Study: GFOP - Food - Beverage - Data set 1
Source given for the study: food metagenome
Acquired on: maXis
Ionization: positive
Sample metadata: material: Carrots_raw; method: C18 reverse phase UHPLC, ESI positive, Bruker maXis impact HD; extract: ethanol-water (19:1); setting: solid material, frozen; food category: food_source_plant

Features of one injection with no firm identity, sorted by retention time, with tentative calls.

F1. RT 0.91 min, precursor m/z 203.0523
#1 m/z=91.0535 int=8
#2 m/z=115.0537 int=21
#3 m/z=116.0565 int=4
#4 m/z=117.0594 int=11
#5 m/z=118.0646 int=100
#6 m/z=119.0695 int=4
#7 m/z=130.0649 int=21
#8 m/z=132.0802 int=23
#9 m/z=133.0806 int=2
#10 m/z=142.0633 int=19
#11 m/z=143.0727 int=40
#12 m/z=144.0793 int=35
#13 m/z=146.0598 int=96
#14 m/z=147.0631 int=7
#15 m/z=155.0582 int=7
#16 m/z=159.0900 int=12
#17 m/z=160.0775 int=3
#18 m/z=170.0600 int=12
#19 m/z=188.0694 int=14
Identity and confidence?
By mass alone: 130.0649 C9H8N+, 115.0537 C9H7+, 91.0535 C7H7+. Commonly read as 130.0649 (indole methylene), though other structures fit. No formula scored well. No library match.

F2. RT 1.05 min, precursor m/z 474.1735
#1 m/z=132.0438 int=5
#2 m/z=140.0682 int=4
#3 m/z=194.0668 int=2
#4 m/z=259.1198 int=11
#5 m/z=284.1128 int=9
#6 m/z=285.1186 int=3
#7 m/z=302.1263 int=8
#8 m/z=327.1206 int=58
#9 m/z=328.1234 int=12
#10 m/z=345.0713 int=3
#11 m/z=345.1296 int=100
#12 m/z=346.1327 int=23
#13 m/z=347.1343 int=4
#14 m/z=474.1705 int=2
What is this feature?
Likely Folinic acid, Nc1nc(=O)c2c([nH]1)NCC(CNc1ccc(C(=O)NC(CCC(=O)O)C(=O)O)cc1)N2C=O (C20H23N7O7, [M+H]+). Estimated probability 0.75.
Peak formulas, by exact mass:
  132.0438 C8H6NO+
  345.1296 C15H17N6O4+ (C5H7NO3 lost)
  474.1705 C20H24N7O7+ precursor
Chance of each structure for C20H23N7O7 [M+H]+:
  Folinic acid, Nc1nc(=O)c2c([nH]1)NCC(CNc1ccc(C(=O)NC(CCC(=O)O)C(=O)O)cc1)N2C=O, p=75%
  CN1C(=O)c2nc(N)nc(=O)n2CC1CNc1ccc(C(=O)NC(CCC(=O)O)C(=O)O)cc1, p=5%
  10-Formyltetrahydrofolate, Nc1nc2c(c(=O)[nH]1)NC(CN(C=O)c1ccc(C(=O)NC(CCC(=O)O)C(=O)O)cc1)CN2, p=3%
  something else, p=17%

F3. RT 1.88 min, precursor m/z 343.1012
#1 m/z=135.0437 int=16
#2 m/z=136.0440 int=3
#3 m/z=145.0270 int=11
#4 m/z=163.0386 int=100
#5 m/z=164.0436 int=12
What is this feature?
[M+H]+ of C15H18O9; probably Caffeic acid hexoside, O=C(C=Cc1ccc(O)c(O)c1)OC1OC(CO)C(O)C(O)C1O or a near isomer. Class: Cinnamic acids and derivatives. Estimated probability 0.80.
Peak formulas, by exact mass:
  135.0437 C8H7O2+
  145.0270 C9H5O2+ (C6H14O7 lost)
  163.0386 C9H7O3+ (C6H12O6 lost)
Chance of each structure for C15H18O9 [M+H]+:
  Caffeic acid hexoside, O=C(C=Cc1ccc(O)c(O)c1)OC1OC(CO)C(O)C(O)C1O, p=39%
  Caffeic acid 3-glucoside, O=C(O)C=Cc1ccc(O)c(OC2OC(CO)C(O)C(O)C2O)c1, p=4%
  something else, p=57%

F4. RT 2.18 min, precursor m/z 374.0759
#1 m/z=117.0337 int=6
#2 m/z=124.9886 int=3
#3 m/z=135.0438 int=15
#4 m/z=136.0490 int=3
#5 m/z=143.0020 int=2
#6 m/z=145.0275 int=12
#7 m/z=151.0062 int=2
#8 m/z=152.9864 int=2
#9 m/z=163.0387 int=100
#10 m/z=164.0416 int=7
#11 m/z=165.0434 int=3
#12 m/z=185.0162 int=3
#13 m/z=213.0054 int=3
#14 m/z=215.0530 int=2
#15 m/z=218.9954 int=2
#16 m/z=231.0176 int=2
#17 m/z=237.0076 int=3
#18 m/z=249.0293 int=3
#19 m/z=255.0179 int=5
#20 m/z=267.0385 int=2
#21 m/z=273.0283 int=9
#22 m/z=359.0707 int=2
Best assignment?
No formula scored well. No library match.

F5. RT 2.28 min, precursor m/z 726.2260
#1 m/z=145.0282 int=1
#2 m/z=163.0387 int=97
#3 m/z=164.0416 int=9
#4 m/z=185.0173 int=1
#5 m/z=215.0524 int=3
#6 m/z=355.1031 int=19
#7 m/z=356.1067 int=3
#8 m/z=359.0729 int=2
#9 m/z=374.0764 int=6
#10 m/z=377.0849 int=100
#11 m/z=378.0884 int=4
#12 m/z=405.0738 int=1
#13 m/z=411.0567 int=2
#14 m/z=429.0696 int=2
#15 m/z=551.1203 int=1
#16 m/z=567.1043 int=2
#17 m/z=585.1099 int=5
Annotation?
[2M+NH4]+ of C16H18O9; best candidate, uncertain: Chlorogenic Acid, O=C(C=Cc1ccc(O)c(O)c1)OC1CC(O)(C(=O)O)CC(O)C1O. Class: Organooxygen compounds. This ion alone may not settle the call. Estimated probability 0.65.
Peak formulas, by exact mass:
  163.0387 C9H7O3+
  355.1031 C16H19O9+
  377.0849 C18H17O9+
  585.1099 C24H25O17+ (C8H15NO lost)

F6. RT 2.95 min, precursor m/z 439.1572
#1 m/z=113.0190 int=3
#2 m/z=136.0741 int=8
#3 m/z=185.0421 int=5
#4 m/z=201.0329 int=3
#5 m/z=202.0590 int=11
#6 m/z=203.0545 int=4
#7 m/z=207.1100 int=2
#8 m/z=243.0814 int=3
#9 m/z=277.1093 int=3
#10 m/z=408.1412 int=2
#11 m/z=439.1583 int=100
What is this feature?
Likely formula C19H28O10 ([M+Na]+, ion C19H28NaO10+). This scan alone may not settle the call. Estimated probability 0.90.
Peak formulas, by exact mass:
  185.0421 C6H10NaO5+
  202.0590 C10H11NaO3+•
  203.0545 C8H11O6+
  439.1583 C19H28NaO10+ precursor
Chance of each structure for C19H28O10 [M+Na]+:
  COc1cc(C=CCO)ccc1OC(CO)COC1OC(CO)C(O)C(O)C1O, p=31%
  something else, p=69%

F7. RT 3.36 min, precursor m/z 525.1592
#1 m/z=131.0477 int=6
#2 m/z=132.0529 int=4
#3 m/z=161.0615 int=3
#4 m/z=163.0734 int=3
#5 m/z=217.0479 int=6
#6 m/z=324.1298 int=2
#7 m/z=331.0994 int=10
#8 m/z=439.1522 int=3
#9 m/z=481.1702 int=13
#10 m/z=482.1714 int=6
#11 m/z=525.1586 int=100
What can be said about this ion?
Ion formula C22H30NaO13+; adduct and structure open. This ion alone may not settle the call.

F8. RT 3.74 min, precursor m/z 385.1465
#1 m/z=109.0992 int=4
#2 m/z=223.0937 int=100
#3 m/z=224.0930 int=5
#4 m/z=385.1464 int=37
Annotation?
Best ion formula, uncertain: C16H26NaO9+. This scan alone may not settle the call. Estimated probability 0.90.
Peak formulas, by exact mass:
  223.0937 C10H16NaO4+ (C6H10O5 lost)
  385.1464 C16H26NaO9+ precursor

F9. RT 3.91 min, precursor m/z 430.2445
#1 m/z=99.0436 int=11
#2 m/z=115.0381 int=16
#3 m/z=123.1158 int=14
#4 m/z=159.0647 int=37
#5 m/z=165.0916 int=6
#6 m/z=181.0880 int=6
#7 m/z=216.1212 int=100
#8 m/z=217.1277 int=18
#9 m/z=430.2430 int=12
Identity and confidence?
Likely COC(=O)CCC(=O)OCCN1C(C)(C)CC(OC(=O)CCC(=O)OC)CC1(C)C (C21H35NO8, [M+H]+). Estimated probability 0.77.
Peak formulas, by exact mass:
  99.0436 C5H7O2+
  115.0381 C5H7O3+ from *C(=O)CCC(=O)OC
  123.1158 C9H15+
  159.0647 C7H11O4+ from *CCOC(=O)CCC(=O)OC
  165.0916 C10H13O2+
  216.1212 C10H18NO4+
  430.2430 C21H36NO8+ precursor
Chance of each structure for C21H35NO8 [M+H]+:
  COC(=O)CCC(=O)OCCN1C(C)(C)CC(OC(=O)CCC(=O)OC)CC1(C)C, p=77%
  something else, p=23%

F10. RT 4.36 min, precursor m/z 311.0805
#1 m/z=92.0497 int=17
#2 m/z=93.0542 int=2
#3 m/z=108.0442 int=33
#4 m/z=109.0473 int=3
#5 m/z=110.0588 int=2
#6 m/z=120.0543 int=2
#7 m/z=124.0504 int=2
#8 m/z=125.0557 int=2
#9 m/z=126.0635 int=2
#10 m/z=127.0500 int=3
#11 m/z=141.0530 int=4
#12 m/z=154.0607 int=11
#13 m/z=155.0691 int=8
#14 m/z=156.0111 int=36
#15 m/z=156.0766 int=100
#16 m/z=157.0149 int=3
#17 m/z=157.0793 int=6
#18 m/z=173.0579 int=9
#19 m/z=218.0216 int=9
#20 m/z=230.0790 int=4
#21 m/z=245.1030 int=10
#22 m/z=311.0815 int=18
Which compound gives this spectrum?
Likely Sulfadimethoxine, COc1cc(NS(=O)(=O)c2ccc(N)cc2)nc(OC)n1 (C12H14N4O4S, [M+H]+). Class: Benzene and substituted derivatives. Estimated probability 0.79.
Peak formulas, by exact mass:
  92.0497 C6H6N+ from *c1ccc(N)cc1
  108.0442 C6H6NO+
  154.0607 C6H8N3O2+ from *Nc1cc(OC)nc(OC)n1
  155.0691 C8H11O3+ (C4H4N4OS lost)
  156.0111 C6H6NO2S+ from *S(=O)(=O)c1ccc(N)cc1
  156.0766 C6H10N3O2+ from *Nc1cc(OC)nc(OC)n1
  218.0216 C6H8N3O4S+ from *S(=O)(=O)Nc1cc(OC)nc(OC)n1
  245.1030 C12H13N4O2+ (H2O2S lost)
  311.0815 C12H15N4O4S+ precursor
Chance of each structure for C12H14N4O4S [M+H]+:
  Sulfadimethoxine, COc1cc(NS(=O)(=O)c2ccc(N)cc2)nc(OC)n1, p=79%
  sulphamoprine, COc1cc(OC)nc(NS(=O)(=O)c2ccc(N)cc2)n1, p=9%
  Sulfadoxine, COc1ncnc(NS(=O)(=O)c2ccc(N)cc2)c1OC, p=5%
  something else, p=7%

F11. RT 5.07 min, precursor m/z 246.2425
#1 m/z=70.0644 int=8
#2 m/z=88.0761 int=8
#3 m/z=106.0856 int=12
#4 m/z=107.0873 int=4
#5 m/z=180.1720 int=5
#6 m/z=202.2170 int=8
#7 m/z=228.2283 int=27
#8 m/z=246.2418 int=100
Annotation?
Ion formula C14H32NO2+; adduct and structure open.

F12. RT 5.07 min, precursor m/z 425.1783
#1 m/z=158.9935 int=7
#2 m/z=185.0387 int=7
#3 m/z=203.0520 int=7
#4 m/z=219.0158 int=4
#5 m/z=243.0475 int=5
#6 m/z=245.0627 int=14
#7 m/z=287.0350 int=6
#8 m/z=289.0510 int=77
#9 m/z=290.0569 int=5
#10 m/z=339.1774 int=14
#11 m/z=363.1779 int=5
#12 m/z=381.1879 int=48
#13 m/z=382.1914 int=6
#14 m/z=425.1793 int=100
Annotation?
Tentatively C=CC(C)(CCC=C(C)C)OC1OC(COC(=O)CC(=O)O)C(O)C(O)C1O or a related isomer (C19H30O9, [M+Na]+). Estimated probability 0.50.
Peak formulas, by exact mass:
  203.0520 C6H12NaO6+
  245.0627 C8H14NaO7+ (C11H16O2 lost)
  287.0350 C9H12NaO9+ (C10H18 lost)
  289.0510 C9H14NaO9+ (C10H16 lost)
  339.1774 C16H28NaO6+ (C3H2O3 lost)
  363.1779 C18H28NaO6+ (CH2O3 lost)
  381.1879 C18H30NaO7+ (CO2 lost)
  425.1793 C19H30NaO9+ precursor
Chance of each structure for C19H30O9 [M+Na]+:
  C=CC(C)(CCC=C(C)C)OC1OC(COC(=O)CC(=O)O)C(O)C(O)C1O, p=40%
  CC(C)=CCCC(C)=CCOC1OC(COC(=O)CC(=O)O)C(O)C(O)C1O, p=19%
  something else, p=41%

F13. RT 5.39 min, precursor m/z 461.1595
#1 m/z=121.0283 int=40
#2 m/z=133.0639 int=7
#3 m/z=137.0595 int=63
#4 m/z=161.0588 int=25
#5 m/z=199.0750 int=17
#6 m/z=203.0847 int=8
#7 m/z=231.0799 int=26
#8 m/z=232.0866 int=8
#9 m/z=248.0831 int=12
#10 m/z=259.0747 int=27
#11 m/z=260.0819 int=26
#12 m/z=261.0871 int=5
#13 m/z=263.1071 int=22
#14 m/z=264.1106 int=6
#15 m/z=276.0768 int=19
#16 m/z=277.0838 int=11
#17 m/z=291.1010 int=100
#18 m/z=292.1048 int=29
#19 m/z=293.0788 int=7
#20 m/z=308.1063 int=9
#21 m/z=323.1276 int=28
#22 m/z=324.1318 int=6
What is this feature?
Likely formula C27H24O7 ([M+H]+, ion C27H25O7+). Estimated probability 0.76.
Peak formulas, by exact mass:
  121.0283 C7H5O2+
  133.0639 C9H9O+
  137.0595 C8H9O2+
  161.0588 C10H9O2+
  199.0750 C13H11O2+
  203.0847 C16H11+
  231.0799 C17H11O+
  248.0831 C17H12O2+•
  259.0747 C18H11O2+
  260.0819 C18H12O2+•
  263.1071 C18H15O2+ (C9H10O5 lost)
  276.0768 C18H12O3+•
  277.0838 C18H13O3+ (C9H12O4 lost)
  291.1010 C19H15O3+ (C8H10O4 lost)
  293.0788 C18H13O4+ (C9H12O3 lost)
  323.1276 C20H19O4+ (C7H6O3 lost)

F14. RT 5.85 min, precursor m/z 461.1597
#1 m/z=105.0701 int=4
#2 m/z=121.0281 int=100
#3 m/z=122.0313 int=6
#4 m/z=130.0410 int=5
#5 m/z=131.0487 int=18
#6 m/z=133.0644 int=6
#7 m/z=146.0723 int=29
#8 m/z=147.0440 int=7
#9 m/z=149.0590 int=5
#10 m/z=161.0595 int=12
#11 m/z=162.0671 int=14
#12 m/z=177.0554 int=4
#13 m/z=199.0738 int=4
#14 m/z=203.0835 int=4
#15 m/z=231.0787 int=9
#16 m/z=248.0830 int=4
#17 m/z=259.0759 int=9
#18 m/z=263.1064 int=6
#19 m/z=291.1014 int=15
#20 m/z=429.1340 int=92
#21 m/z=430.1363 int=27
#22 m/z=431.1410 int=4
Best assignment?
Likely formula C27H24O7 ([M+H]+, ion C27H25O7+). Estimated probability 0.86.
Peak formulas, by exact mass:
  121.0281 C7H5O2+
  131.0487 C9H7O+
  133.0644 C9H9O+
  146.0723 C10H10O+•
  147.0440 C9H7O2+
  149.0590 C9H9O2+
  161.0595 C10H9O2+
  162.0671 C10H10O2+•
  231.0787 C17H11O+
  259.0759 C18H11O2+
  263.1064 C18H15O2+ (C9H10O5 lost)
  291.1014 C19H15O3+ (C8H10O4 lost)
  429.1340 C26H21O6+ (CH4O lost)

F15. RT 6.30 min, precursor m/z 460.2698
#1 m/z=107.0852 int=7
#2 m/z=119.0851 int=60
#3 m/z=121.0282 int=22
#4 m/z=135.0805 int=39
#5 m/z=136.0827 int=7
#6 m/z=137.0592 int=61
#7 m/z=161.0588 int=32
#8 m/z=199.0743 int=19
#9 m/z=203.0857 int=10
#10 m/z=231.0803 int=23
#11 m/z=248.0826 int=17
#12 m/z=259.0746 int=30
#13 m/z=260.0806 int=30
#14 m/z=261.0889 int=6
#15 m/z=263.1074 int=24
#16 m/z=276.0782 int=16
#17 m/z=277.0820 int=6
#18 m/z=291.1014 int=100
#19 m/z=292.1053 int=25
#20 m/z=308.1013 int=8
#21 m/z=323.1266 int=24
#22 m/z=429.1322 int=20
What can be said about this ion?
By mass alone: 135.0805 C9H11O+, 119.0851 C9H11+, 107.0852 C8H11+. No formula scored well. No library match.

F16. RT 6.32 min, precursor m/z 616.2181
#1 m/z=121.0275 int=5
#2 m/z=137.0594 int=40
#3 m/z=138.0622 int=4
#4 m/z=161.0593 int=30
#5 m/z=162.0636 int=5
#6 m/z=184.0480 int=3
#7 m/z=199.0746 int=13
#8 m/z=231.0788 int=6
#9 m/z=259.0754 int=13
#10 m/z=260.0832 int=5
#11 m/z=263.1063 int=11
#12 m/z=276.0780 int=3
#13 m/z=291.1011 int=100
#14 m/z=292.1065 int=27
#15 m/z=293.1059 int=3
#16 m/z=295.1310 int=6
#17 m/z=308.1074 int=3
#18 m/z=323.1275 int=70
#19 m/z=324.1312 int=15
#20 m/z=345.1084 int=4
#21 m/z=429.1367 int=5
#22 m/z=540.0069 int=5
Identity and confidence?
Likely Quiquesetinerviusin a, COc1cc(C2Oc3c(OC)cc(C=CCOC(=O)c4ccc(O)cc4)cc3C2COC(=O)c2ccc(O)cc2)ccc1O (C34H30O10, [M+NH4]+). Estimated probability 0.74.
Peak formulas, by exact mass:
  121.0275 C7H5O2+
  137.0594 C8H9O2+
  161.0593 C10H9O2+
  199.0746 C13H11O2+
  231.0788 C17H11O+
  259.0754 C18H11O2+
  263.1063 C18H15O2+
  291.1011 C19H15O3+
  295.1310 C19H19O3+
  323.1275 C20H19O4+
Chance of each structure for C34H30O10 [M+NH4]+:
  Quiquesetinerviusin a, COc1cc(C2Oc3c(OC)cc(C=CCOC(=O)c4ccc(O)cc4)cc3C2COC(=O)c2ccc(O)cc2)ccc1O, p=74%
  something else, p=26%

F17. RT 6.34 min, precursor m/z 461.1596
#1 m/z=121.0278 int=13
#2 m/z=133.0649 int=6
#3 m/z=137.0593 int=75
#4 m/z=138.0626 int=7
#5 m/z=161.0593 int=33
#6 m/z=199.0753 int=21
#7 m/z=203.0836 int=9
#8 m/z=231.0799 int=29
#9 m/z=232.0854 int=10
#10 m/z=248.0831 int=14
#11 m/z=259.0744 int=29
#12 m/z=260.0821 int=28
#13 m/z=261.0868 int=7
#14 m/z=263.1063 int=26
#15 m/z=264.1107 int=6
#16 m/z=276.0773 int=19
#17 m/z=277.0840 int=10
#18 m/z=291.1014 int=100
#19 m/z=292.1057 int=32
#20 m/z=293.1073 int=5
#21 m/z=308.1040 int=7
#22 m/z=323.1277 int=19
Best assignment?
Likely formula C27H24O7 ([M+H]+, ion C27H25O7+). Estimated probability 0.76.
Peak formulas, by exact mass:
  121.0278 C7H5O2+
  133.0649 C9H9O+
  137.0593 C8H9O2+
  161.0593 C10H9O2+
  199.0753 C13H11O2+
  203.0836 C16H11+
  231.0799 C17H11O+
  248.0831 C17H12O2+•
  259.0744 C18H11O2+
  260.0821 C18H12O2+•
  263.1063 C18H15O2+ (C9H10O5 lost)
  276.0773 C18H12O3+•
  277.0840 C18H13O3+ (C9H12O4 lost)
  291.1014 C19H15O3+ (C8H10O4 lost)
  323.1277 C20H19O4+ (C7H6O3 lost)

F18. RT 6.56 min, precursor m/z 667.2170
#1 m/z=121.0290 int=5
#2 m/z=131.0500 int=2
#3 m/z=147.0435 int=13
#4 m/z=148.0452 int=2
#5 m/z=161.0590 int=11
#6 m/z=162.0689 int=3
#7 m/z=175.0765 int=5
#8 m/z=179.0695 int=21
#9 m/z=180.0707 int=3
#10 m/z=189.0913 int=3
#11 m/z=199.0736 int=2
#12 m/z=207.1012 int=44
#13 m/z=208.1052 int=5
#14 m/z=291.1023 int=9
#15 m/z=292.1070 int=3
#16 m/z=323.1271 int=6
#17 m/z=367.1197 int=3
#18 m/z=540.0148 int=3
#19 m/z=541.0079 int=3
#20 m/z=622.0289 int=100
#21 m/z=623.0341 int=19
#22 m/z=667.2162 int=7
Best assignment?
Likely formula C36H36O11 ([M+Na]+, ion C36H36NaO11+). Much of the strong signal is not assigned to this ion.

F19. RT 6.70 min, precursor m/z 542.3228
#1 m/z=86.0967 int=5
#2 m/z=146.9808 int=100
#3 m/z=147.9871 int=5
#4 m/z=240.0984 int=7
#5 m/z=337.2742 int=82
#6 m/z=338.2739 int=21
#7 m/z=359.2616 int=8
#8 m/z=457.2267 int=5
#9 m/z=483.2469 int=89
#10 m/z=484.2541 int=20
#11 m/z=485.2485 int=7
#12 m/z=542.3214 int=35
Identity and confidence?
Likely formula C26H50NO7P ([M+Na]+, ion C26H50NNaO7P+). Class: Glycerophospholipids. Estimated probability 1.00.
Peak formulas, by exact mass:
  86.0967 C5H12N+
  146.9808 C2H5NaO4P+
  337.2742 C21H37O3+
  483.2469 C23H41NaO7P+ (C3H9N lost)
  542.3214 C26H50NNaO7P+ precursor

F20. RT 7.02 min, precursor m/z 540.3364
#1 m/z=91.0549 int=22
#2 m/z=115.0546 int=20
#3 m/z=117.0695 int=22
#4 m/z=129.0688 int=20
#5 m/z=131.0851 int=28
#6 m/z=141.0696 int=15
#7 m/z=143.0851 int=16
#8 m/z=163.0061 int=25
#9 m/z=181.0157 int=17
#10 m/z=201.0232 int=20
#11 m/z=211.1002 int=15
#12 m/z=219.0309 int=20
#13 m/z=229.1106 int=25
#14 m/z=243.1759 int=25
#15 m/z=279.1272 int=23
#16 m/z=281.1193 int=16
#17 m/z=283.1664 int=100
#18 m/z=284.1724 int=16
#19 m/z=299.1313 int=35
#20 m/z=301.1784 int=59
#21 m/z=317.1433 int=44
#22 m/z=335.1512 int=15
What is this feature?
By mass alone: 143.0851 C11H11+, 141.0696 C11H9+, 131.0851 C10H11+, 129.0688 C10H9+, 117.0695 C9H9+, 115.0546 C9H7+, 91.0549 C7H7+. Commonly read as 91.0549 (benzyl or tropylium), though other structures fit. No formula scored well. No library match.

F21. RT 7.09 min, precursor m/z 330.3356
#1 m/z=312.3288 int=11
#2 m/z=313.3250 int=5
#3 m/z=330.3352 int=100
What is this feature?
Ion formula C20H44NO2+; adduct and structure open. This scan alone may not settle the call.

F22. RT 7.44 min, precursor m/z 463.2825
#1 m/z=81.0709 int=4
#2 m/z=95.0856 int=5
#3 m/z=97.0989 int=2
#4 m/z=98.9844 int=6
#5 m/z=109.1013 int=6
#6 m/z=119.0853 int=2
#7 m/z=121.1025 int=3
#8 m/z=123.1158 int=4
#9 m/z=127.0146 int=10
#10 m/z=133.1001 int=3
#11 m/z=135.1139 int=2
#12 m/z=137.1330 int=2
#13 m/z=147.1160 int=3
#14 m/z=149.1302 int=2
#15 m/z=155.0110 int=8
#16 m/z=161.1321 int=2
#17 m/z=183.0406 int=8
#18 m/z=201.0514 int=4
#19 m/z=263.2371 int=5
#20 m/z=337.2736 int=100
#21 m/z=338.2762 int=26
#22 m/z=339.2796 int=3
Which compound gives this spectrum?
Tentatively CCCCCC=CCC=CCCCCCCCC(=O)OCC(O)COP(=O)(O)OCC or a related isomer (C23H43O7P, [M+H]+). Class: Glycerophospholipids. Estimated probability 0.53.
Peak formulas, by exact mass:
  95.0856 C7H11+
  98.9844 H4O4P+
  109.1013 C8H13+
  123.1158 C9H15+
  127.0146 C2H8O4P+
  155.0110 C3H8O5P+
  183.0406 C5H12O5P+
  201.0514 C5H14O6P+
  263.2371 C18H31O+
  337.2736 C21H37O3+ (C2H7O4P lost)
Chance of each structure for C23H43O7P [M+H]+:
  CCCCCC=CCC=CCCCCCCCC(=O)OCC(O)COP(=O)(O)OCC, p=41%
  CCCCCC=CCC=CCCCCCCCC(=O)OC(CO)COP(=O)(O)OCC (in silico), p=5%
  something else, p=54%
